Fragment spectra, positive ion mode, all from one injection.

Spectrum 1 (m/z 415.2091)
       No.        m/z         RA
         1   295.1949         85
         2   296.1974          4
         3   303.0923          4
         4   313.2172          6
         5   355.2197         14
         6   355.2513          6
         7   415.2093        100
Composition C22H32NaO6+; not identified further. Another ion of the same compound would help confirm this. It comes off at 134 s.

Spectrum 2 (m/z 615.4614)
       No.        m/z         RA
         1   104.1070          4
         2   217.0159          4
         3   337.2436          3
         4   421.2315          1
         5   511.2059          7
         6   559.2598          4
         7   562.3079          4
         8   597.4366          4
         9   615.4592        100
Ion formula probably C36H64NaO6+. Another ion of the same compound would help confirm this. It comes off at 137 s.

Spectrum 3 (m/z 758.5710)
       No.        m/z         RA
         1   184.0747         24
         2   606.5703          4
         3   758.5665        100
Likely formula C42H80NO8P ([M+H]+, ion C42H81NO8P+). A better scan would help confirm this. It comes off at 178 s.
Fragment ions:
m/z 184.0747 C12H10NO+
m/z 758.5665 C42H81NO8P+ (precursor)

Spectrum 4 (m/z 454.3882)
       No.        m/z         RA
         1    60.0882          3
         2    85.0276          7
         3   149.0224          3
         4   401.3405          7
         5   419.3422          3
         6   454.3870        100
Ion formula probably C27H52NO4+. It comes off at 141 s.
Fragment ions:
m/z 85.0276 C4H5O2+
m/z 401.3405 C27H45O2+
m/z 454.3870 C27H52NO4+ (precursor)

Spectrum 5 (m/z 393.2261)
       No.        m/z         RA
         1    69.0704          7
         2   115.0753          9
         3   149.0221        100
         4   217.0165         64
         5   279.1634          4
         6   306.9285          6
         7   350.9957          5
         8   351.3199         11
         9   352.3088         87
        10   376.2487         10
By mass alone: 115.0753 C6H11O2+, 69.0704 C5H9+. It comes off at 189 s.

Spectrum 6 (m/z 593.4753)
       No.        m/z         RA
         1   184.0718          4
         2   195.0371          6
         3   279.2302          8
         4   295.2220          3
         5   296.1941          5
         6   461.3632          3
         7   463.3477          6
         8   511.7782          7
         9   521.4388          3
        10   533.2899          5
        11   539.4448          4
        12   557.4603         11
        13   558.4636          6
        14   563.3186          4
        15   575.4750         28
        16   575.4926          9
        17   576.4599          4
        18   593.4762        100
Ion formula probably C36H65O6+. A better scan would help confirm this. It comes off at 137 s.

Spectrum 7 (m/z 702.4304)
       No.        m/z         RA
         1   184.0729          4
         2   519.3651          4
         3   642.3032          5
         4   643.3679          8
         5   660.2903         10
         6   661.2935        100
Ion formula probably C34H66NNaO10P+. Another ion of the same compound would help confirm this. Much of the strong signal is not assigned to this ion. It comes off at 153 s.

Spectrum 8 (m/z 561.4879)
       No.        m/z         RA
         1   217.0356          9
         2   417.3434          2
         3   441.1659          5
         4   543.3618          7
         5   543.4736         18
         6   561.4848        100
Ion formula probably C36H65O4+. A better scan would help confirm this. It comes off at 181 s.

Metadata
Organism listed for the study: Homo sapiens/Rattus norvegicus
Sample metadata: method: QTOF positive mode
Dataset: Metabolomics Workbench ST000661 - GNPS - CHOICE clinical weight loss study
